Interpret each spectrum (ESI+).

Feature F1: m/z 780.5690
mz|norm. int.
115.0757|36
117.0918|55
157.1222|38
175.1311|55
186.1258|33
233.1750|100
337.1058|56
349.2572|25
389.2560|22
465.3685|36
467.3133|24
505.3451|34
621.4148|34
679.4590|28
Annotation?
Low-mass fragments fit 157.1222 C9H17O2+, 115.0757 C6H11O2+. Retention 10.5 min.

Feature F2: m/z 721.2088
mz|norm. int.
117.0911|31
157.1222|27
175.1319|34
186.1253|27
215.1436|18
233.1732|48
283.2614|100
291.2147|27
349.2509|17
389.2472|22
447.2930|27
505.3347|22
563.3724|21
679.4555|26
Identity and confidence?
Low-mass fragments fit 157.1222 C9H17O2+, 117.0911 C6H13O2+. Retention 10.6 min.

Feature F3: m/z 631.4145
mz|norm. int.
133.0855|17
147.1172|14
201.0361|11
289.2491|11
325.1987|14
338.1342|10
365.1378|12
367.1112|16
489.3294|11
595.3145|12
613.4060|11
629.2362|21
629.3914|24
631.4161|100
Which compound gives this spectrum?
Best ion formula, uncertain: C35H60NaO8+. This ion alone may not settle the call. Retention 8.2 min.

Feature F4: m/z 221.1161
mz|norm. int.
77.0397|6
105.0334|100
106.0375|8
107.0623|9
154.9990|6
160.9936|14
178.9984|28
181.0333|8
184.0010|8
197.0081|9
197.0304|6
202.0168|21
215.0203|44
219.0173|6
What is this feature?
C13H17O3+; most likely C13H16O3 as [M+H]+. No structure assigned. Some main peaks are unassigned, so the spectrum may be mixed. Retention 7.1 min.

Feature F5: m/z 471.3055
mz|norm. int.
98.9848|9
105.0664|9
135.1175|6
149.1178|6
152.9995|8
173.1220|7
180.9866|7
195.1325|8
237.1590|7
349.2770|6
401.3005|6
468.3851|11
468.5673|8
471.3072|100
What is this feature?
Best ion formula, uncertain: C27H44NaO5+. This ion alone may not settle the call. Retention 10.1 min.

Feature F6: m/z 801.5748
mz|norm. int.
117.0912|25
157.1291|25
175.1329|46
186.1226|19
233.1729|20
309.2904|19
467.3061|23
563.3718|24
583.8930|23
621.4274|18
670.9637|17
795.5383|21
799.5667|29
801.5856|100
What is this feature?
Low-mass fragments fit 117.0912 C6H13O2+. Retention 11.4 min.

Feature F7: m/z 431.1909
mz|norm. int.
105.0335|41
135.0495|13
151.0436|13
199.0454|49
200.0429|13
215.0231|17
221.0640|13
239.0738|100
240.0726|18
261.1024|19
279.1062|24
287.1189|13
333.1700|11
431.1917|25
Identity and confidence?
Unassigned. Retention 4.9 min.

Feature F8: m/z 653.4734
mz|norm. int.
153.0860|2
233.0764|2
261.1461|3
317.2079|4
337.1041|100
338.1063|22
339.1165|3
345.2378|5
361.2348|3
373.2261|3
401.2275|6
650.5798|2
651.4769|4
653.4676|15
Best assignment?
Best ion formula, uncertain: C39H66NaO6+. This ion alone may not settle the call. Retention 10.6 min.

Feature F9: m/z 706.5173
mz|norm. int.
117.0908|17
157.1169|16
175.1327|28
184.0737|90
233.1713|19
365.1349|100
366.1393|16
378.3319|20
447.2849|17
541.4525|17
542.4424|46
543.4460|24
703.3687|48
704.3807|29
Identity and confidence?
Low-mass fragments fit 117.0908 C6H13O2+. Retention 9.3 min.

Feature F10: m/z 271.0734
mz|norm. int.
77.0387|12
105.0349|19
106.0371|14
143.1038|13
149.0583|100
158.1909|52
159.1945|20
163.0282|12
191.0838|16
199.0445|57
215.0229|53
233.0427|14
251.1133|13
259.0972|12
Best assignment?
Low-mass fragments fit 77.0387 C6H5+. Retention 6.5 min.

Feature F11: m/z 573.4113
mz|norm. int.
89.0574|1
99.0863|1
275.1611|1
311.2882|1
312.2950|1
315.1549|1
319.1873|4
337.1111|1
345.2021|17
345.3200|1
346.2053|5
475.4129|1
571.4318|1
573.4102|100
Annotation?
Best ion formula, uncertain: C33H58NaO6+. Retention 10.7 min.
Peak assignments: 275.1611: C15H24NaO3+; 315.1549: C17H24NaO4+; 319.1873: C17H28NaO4+; 345.2021: C19H30NaO4+; 573.4102: C33H58NaO6+ (precursor)

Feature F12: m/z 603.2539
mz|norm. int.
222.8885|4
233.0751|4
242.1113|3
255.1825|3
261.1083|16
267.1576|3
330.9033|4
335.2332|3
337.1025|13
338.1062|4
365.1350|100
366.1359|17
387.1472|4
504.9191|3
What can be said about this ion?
Best ion formula, uncertain: C33H40NaO9+. Retention 5.4 min.
Peak assignments: 261.1083: C13H18NaO4+; 337.1025: C18H18NaO5+; 365.1350: C20H22NaO5+

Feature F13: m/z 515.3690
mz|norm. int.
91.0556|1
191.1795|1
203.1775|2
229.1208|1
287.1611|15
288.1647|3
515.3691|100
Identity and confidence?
C30H52NaO5+; most likely C30H52O5 as [M+Na]+. No structure assigned. Retention 10.5 min.
Ranked candidates for C30H52O5 [M+Na]+: 2-[2-(2-phenylmethoxypropoxy)propoxy]propyl tetradecanoate, CCCCCCCCCCCCCC(=O)OCC(C)OCC(C)OCC(C)OCc1ccccc1: 13%; CCCCCCCCCCCCCC(=O)OC1CCC2(CO2)C(C2(C)OC2CC=C(C)C)C1OC (in silico): 12%; something else: 75%
Peak assignments: 191.1795: C14H23+; 229.1208: C15H17O2+; 287.1611: C16H24NaO3+; 515.3691: C30H52NaO5+ (precursor)

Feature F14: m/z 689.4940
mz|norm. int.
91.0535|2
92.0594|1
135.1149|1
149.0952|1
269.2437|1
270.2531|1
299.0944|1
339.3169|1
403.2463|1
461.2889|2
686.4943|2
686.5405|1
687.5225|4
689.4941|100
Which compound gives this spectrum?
Low-mass fragments fit 91.0535 C7H7+. Commonly read as 91.0535 (benzyl or tropylium), though other structures fit. Retention 11.2 min.

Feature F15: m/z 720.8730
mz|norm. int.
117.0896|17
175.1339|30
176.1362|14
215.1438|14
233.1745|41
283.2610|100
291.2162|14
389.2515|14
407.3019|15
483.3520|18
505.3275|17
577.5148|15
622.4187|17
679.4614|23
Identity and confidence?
Not annotated. Retention 10.2 min.

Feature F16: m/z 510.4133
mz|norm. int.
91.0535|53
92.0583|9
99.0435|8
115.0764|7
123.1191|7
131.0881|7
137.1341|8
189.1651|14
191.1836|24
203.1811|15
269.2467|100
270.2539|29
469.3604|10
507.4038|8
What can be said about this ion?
Best ion formula, uncertain: C30H56NO5+. Retention 10.5 min.
Peak assignments: 91.0535: C7H7+; 99.0435: C5H7O2+; 269.2467: C17H33O2+

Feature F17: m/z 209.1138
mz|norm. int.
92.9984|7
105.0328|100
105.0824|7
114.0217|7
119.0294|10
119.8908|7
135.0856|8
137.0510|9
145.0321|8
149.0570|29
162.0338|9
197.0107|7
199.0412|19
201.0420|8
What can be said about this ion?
C10H18NaO3+; most likely C10H18O3 as [M+Na]+. No structure assigned. Retention 5.4 min.

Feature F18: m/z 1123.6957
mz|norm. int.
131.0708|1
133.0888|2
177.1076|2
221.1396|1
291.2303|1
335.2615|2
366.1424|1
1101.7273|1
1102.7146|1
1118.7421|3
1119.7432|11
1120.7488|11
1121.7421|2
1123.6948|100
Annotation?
No annotation. Retention 7.1 min.

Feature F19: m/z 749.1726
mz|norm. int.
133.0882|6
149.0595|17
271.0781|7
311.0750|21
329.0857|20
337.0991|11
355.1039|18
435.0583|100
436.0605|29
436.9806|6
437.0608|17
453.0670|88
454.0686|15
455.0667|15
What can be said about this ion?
Candidate ion formulas, none certain: C24H38N4O21P+ (score 0.20, explains 100%). Retention 6.4 min.

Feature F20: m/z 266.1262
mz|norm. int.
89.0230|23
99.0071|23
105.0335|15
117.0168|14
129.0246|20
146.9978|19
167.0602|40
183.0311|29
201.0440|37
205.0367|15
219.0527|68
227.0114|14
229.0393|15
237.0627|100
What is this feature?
Low-mass fragments fit 89.0230 C3H5O3+. Retention 5.7 min.

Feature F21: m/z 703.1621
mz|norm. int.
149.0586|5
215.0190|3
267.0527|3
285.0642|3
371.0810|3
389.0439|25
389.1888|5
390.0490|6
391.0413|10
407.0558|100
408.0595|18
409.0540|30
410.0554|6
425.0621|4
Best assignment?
Candidate ion formulas, none certain: C28H32FN2O18+ (score 0.67, explains 98%); C28H35N2O17S+ (score 0.33, explains 98%). Assuming C28H32FN2O18+: assigned ions: 389.0439 C13H13N2O12+, 149.0586 C9H9O2+. Retention 6.4 min.

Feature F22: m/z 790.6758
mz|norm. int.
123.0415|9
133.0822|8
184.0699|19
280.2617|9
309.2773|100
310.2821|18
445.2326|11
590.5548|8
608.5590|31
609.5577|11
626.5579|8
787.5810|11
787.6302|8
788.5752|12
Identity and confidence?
Best ion formula, uncertain: C45H92NO9+. A better scan would help confirm this. Retention 11.3 min.

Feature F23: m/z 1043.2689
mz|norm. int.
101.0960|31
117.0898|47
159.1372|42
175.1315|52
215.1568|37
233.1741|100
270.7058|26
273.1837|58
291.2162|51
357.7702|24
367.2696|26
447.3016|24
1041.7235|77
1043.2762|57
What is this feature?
Low-mass fragments fit 101.0960 C6H13O+. Retention 9.6 min.

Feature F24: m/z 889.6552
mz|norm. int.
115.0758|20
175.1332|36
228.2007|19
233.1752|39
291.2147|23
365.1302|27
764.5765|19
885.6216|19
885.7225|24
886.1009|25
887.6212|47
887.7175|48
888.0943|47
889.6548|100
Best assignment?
Low-mass fragments fit 115.0758 C6H11O2+. Retention 11.0 min.

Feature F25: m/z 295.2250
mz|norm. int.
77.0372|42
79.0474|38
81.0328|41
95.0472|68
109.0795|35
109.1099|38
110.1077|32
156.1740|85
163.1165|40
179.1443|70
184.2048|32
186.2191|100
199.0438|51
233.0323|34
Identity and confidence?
Ion formula C18H31O3+; adduct and structure open. A better scan would help confirm this. Some main peaks are unassigned, so the spectrum may be mixed. Retention 7.2 min.

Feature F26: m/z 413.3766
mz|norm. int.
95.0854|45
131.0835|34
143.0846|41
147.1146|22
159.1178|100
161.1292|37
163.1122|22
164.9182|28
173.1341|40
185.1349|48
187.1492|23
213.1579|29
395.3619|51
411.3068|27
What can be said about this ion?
Ion formula C29H49O+; adduct and structure open. Retention 8.5 min.

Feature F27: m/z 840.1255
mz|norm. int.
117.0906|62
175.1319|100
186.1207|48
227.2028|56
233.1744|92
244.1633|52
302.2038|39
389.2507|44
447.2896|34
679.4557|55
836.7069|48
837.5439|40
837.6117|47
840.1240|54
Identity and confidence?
Low-mass fragments fit 117.0906 C6H13O2+. Retention 10.4 min.

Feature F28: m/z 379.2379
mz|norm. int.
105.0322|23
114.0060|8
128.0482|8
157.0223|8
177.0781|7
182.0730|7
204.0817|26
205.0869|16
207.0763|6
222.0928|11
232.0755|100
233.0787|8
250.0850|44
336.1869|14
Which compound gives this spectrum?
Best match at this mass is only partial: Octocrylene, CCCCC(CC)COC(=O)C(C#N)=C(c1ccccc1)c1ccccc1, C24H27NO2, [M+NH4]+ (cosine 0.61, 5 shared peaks). Retention 8.5 min.

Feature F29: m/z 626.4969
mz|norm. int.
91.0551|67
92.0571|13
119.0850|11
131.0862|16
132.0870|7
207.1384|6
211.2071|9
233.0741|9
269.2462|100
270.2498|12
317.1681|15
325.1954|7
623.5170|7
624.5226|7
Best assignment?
Low-mass fragments fit 119.0850 C9H11+. Retention 10.9 min.

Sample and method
Organism or sample type: Homo sapiens
Mass spectrometer: maXis
Study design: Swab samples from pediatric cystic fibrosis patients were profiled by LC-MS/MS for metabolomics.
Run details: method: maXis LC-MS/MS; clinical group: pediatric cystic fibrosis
Dataset: Pediatric CF samples
Keywords: Cystic fibrosis, pediatric
